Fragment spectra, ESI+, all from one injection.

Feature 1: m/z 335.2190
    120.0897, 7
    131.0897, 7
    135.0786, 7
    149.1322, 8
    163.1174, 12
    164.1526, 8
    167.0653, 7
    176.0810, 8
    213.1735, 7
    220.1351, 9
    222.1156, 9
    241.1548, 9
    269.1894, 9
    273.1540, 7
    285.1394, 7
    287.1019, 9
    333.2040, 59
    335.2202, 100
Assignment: C18H32NaO4+; most likely C18H32O4 as [M+Na]+. No structure assigned. Eluted at 5.3 min.

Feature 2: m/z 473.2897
    109.1014, 49 (C8H13+)
    119.0849, 59 (C9H11+)
    121.1022, 48
    133.1020, 60
    135.1153, 48
    145.1013, 56
    159.1138, 50
    161.1319, 52 (C12H17+)
    171.1164, 34 (C13H15+)
    173.1317, 43 (C13H17+)
    175.1458, 60
    177.0907, 52 (C11H13O2+)
    187.1472, 35 (C14H19+)
    189.1640, 100 (C14H21+)
    199.1495, 52
    203.1784, 36 (C15H23+)
    231.1721, 41
    235.1712, 44
Assignment: Ion formula probably C28H41O6+. Eluted at 5.3 min.

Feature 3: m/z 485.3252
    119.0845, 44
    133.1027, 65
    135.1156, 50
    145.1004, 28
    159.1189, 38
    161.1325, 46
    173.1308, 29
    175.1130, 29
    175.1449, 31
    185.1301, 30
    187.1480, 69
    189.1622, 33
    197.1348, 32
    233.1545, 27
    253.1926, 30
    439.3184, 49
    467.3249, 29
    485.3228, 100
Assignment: The ion is C30H45O5+. Eluted at 5.4 min.

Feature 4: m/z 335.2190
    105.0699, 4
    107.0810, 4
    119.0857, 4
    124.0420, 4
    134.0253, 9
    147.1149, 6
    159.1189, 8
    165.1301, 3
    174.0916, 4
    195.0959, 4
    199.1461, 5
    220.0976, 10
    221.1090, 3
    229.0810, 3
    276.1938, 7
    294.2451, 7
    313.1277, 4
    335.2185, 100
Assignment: Fragments with one fitting formula: 119.0857 C9H11+, 107.0810 C3H11N2O2+, 105.0699 C8H9+. Eluted at 5.4 min.

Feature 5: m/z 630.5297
    282.2793, 21 (C18H36NO+)
    283.2825, 4
    300.2897, 29 (C18H38NO2+)
    301.2913, 5
    318.2997, 100 (C18H40NO3+)
    319.3040, 22
    627.2798, 8
    628.2849, 7
Assignment: A weak lead: Cer 36:1;O6, C36H71NO7, [M+H]+. Eluted at 5.5 min.

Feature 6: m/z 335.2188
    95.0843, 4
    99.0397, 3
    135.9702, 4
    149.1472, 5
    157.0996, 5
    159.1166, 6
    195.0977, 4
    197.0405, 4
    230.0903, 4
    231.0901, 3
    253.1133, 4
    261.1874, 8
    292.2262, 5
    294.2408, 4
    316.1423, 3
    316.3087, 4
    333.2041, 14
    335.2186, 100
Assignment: Ion formula probably C18H32NaO4+. Eluted at 5.5 min.

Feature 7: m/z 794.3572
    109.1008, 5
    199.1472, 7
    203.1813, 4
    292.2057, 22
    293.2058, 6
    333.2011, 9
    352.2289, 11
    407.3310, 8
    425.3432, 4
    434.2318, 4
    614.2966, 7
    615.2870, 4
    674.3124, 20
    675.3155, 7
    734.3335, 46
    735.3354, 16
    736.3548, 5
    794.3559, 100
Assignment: Neutral losses: C6H12O6 to 614.2966. Fragments with one fitting formula: 109.1008 C8H13+. Eluted at 5.7 min.

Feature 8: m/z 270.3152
    156.1776, 2
    158.1903, 30 (C10H24N+)
    159.1948, 6
    270.3147, 100 (C18H40N+ (precursor))
Assignment: The ion is C18H40N+. Class: Organonitrogen compounds. This scan alone may not settle the call. Eluted at 5.7 min.

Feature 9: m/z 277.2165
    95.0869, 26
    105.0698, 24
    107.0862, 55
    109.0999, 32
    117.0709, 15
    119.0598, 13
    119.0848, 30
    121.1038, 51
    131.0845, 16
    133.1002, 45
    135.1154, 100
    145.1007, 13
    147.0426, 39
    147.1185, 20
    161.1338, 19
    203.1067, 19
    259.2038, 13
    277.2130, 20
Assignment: Ion formula probably C18H29O2+. This scan alone may not settle the call. Eluted at 5.8 min.

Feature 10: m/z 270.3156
    96.0942, 2
    105.0706, 3
    131.0862, 2
    137.0612, 3
    148.0862, 2
    156.0918, 2
    156.1729, 3
    158.1896, 33 (C10H24N+)
    159.1969, 5
    161.0963, 3
    185.1000, 3
    193.0821, 2
    195.0196, 2
    195.1127, 3
    213.1577, 2
    231.0899, 2
    260.1980, 2
    270.3149, 100 (C18H40N+ (precursor))
Assignment: Ion formula probably C18H40N+. Class: Organonitrogen compounds. Eluted at 5.8 min.

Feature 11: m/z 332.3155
    107.0824, 7
    131.0836, 6
    135.1146, 10
    193.1494, 5
    228.0971, 5
    266.2842, 16 (C18H36N+)
    267.2897, 10
    268.2961, 10
    270.2762, 8
    278.2823, 13
    279.2739, 6
    284.2921, 27
    285.2984, 9
    296.2939, 100 (C19H38NO+)
    297.2979, 16
    314.3067, 22 (C19H40NO2+)
    315.3047, 11
    332.3157, 13 (C19H42NO3+ (precursor))
Assignment: The ion is C19H42NO3+. This scan alone may not settle the call. Eluted at 5.8 min.

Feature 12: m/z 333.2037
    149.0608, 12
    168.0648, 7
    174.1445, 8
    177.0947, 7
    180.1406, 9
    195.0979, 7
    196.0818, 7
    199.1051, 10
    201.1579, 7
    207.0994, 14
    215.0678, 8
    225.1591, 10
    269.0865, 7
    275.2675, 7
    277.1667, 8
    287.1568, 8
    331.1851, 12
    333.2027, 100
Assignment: The ion is C18H30NaO4+. This ion alone may not settle the call. Eluted at 5.9 min.

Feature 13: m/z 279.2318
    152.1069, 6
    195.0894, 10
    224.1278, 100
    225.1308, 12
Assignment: Ion formula probably C18H31O2+. Much of the strong signal is not assigned to this ion. Eluted at 6.0 min.

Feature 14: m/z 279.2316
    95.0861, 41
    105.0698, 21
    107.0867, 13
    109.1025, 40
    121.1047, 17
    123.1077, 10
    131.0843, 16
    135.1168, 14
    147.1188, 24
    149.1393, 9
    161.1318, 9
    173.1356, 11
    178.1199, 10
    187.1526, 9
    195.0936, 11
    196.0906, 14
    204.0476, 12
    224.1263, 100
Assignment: The ion is C18H31O2+. Much of the strong signal is not assigned to this ion. Eluted at 6.0 min.

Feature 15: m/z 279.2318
    95.0862, 100 (C7H11+)
    105.0706, 12 (C8H9+)
    107.0859, 51 (C8H11+)
    109.1017, 67 (C8H13+)
    121.1015, 24
    131.0864, 41 (C10H11+)
    133.1009, 30
    135.1162, 43 (C10H15+)
    145.1005, 18
    147.1157, 21
    149.1302, 30
    159.1182, 28
    161.1333, 12 (C12H17+)
    173.1330, 37
    174.1380, 16
    177.1284, 13
    209.1577, 12
    279.2293, 21 (C18H31O2+ (precursor))
Assignment: A weak lead: FA 18:3, C18H30O2, [M+H]+. Eluted at 6.1 min.

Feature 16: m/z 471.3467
    121.1011, 12
    135.1164, 13 (C10H15+)
    147.1170, 9 (C11H15+)
    149.1328, 9 (C11H17+)
    161.1313, 13 (C12H17+)
    175.1477, 15 (C13H19+)
    183.1169, 9 (C14H15+)
    187.1476, 8 (C14H19+)
    189.1638, 32 (C14H21+)
    191.1775, 14
    217.1571, 19
    235.1688, 23 (C15H23O2+)
    253.1936, 8 (C19H25+)
    271.2039, 9
    317.2111, 10 (C20H29O3+)
    425.3431, 18 (C29H45O2+)
    426.3467, 11 (C29H46O2+•)
    471.3467, 100 (C30H47O4+ (precursor))
Assignment: [M+H]+ of C30H46O4, probably enoxolone, CC1(C(=O)O)CCC2(C)CCC3(C)C(=CC(=O)C4C5(C)CCC(O)C(C)(C)C5CCC43C)C2C1. Class: Prenol lipids. Eluted at 6.2 min.
Chance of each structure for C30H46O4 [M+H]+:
enoxolone, CC1(C(=O)O)CCC2(C)CCC3(C)C(=CC(=O)C4C5(C)CCC(O)C(C)(C)C5CCC43C)C2C1 (84%)
other (16%)

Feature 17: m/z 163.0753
    103.0556, 11
    105.0333, 100 (C7H5O+)
    105.0708, 11
    106.0371, 12
    108.0841, 4
    124.0818, 5
    161.0964, 4
Assignment: C10H11O2+; most likely C10H10O2 as [M+H]+. No structure assigned. This scan alone may not settle the call. Eluted at 6.3 min.
Chance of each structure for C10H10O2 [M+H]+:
Benzoylacetone, CC(=O)CC(=O)c1ccccc1 (39%)
2,5-dimethoxybicyclo[4.2.0]octa-1,3,5,7-tetraene, COc1ccc(OC)c2c1C=C2 (15%)
[6-(2-methoxyethenyl)cyclohexa-2,4-dien-1-ylidene]methanone, COC=CC1C=CC=CC1=C=O (8%)
Allyl benzoate, C=CCOC(=O)c1ccccc1 (4%)
other (34%)

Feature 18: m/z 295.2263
    95.0503, 65
    95.0854, 29 (C7H11+)
    105.0698, 74 (C8H9+)
    107.0854, 54 (C8H11+)
    109.0650, 26 (C7H9O+)
    109.1018, 47 (C8H13+)
    119.0854, 35 (C9H11+)
    121.1013, 29
    131.0862, 19 (C10H11+)
    133.1013, 66
    135.1164, 20 (C10H15+)
    147.1165, 39 (C11H15+)
    151.1119, 100 (C10H15O+)
    161.1319, 22 (C12H17+)
    165.1275, 90 (C11H17O+)
    179.1437, 23 (C12H19O+)
    249.2211, 21 (C17H29O+)
    277.2170, 44 (C18H29O2+)
Assignment: A weak lead: FA 18:3;O, C18H30O3, [M+H]+. Eluted at 6.3 min.

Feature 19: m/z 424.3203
    108.0822, 10
    109.1040, 8
    119.0849, 8 (C9H11+)
    120.0803, 10 (C8H10N+)
    145.1027, 11
    174.1040, 7
    175.1090, 7
    226.1227, 22 (C15H16NO+)
    227.1312, 12 (C15H17NO+•)
    228.1385, 7 (C15H18NO+)
    266.1522, 20
    280.1701, 9 (C19H22NO+)
    281.1765, 24 (C19H23NO+•)
    282.1834, 21
    380.2945, 14 (C26H38NO+)
    406.3092, 100 (C28H40NO+)
    407.3122, 33
    424.3204, 42 (C28H42NO2+ (precursor))
Assignment: Ion formula probably C28H42NO2+. This scan alone may not settle the call. Eluted at 6.3 min.

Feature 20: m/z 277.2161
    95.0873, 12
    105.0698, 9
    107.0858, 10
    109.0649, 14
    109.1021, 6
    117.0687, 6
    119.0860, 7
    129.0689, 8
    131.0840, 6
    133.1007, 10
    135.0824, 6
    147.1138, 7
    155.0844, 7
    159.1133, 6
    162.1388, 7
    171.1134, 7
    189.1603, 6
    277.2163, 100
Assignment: The ion is C18H29O2+. Eluted at 6.3 min.

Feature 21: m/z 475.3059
    109.1010, 8 (C8H13+)
    131.0841, 7
    149.0951, 9 (C10H13O+)
    159.1115, 10
    161.0963, 27 (C11H13O+)
    171.1138, 10
    173.1317, 8 (C13H17+)
    177.0897, 8
    179.1063, 100 (C11H15O2+)
    180.1073, 18
    187.1473, 7 (C14H19+)
    189.0893, 15
    197.1322, 10 (C15H17+)
    207.1028, 13
    215.1424, 32 (C15H19O+)
    233.1532, 19 (C15H21O2+)
    285.2231, 10
    303.2307, 31 (C20H31O2+)
Assignment: C28H43O6+; most likely C28H42O6 as [M+H]+. No structure assigned. This scan alone may not settle the call. Eluted at 6.3 min.
Chance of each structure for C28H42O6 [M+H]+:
Ambruticin, CCC1OC(C(C)=CC(C)C=CC2C(C)C2C=CC2OC(CC(=O)O)CC(O)C2O)CC=C1C (38%)
other (62%)

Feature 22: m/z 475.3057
    107.0878, 7
    133.0993, 6
    137.0586, 7 (C8H9O2+)
    147.1160, 8 (C11H15+)
    149.1326, 7 (C11H17+)
    161.0959, 23 (C11H13O+)
    171.1158, 7 (C13H15+)
    179.1067, 100 (C11H15O2+)
    180.1095, 10
    189.0897, 15
    189.1622, 6
    197.1322, 9 (C15H17+)
    207.1001, 10
    215.1431, 26 (C15H19O+)
    217.1568, 7
    233.1522, 14 (C15H21O2+)
    285.2217, 8 (C20H29O+)
    303.2304, 29 (C20H31O2+)
Assignment: Ion formula probably C28H43O6+. Eluted at 6.4 min.

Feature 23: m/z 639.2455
    107.0864, 6 (C8H11+)
    193.1217, 5 (C12H17O2+)
    291.2005, 5
    477.2174, 5 (C31H29N2O3+)
    505.3862, 10
    517.2106, 6 (C33H29N2O4+)
    534.2275, 7 (C34H32NO5+)
    561.2106, 6
    562.2157, 13 (C30H32N3O8+)
    563.2249, 5
    565.2457, 6 (C33H33N4O5+)
    579.2278, 23
    580.2261, 10
    589.2051, 11 (C34H29N4O6+)
    621.2294, 26
    622.2372, 8
    637.4048, 6
    639.2440, 100 (C35H35N4O8+ (precursor))
Assignment: Ion formula probably C35H35N4O8+. Class: Tetrapyrroles and derivatives. Eluted at 6.5 min.
Chance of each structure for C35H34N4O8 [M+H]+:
C=Cc1c(C)c2cc3nc(c4c5[nH]c(cc6nc(cc1[nH]2)C(C)(O)C6(O)CC)c(C)c5C(=O)C4(O)C(=O)OC)C(C=CC(=O)O)=C3C (in silico) (8%)
CCC1=C(C)c2cc3[nH]c(cc4nc(c5c6[nH]c(cc1n2)c(C)c6C(=O)C5(O)C(=O)OC)C(C=CC(=O)O)=C4C)c(C)c3C(O)CO (in silico) (7%)
other (85%)

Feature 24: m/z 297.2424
    95.0859, 60 (C7H11+)
    105.0705, 26 (C8H9+)
    107.0868, 61
    109.1019, 18 (C8H13+)
    119.0840, 19
    121.1010, 46
    133.1024, 32
    135.1165, 44 (C10H15+)
    145.1013, 27
    147.1165, 100 (C11H15+)
    149.1336, 32
    165.1293, 22
    169.1228, 35 (C10H17O2+)
    173.1318, 19
    187.1493, 24
    243.2126, 23
    261.2187, 21
    279.2290, 18
Assignment: C18H33O3+; most likely C18H32O3 as [M+H]+. No structure assigned. Eluted at 6.5 min.

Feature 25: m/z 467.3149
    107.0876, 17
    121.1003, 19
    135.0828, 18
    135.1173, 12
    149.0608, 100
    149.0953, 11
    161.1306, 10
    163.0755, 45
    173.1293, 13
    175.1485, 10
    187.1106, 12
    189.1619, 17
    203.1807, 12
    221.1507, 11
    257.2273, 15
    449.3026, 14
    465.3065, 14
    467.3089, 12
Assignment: Ion formula probably C30H43O4+. This scan alone may not settle the call. Eluted at 6.5 min.

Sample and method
Organism: Atta texana
Mass spectrometer: maXis
Study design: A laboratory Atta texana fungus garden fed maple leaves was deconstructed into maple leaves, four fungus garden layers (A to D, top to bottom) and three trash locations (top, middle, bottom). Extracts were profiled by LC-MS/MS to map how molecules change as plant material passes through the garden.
Setting: fungus garden layer A
Extract: dichloromethane-methanol (2:1)
Method: C18 reversed phase LC, maXis Q-TOF, ESI positive
Material: fungus garden
Dataset: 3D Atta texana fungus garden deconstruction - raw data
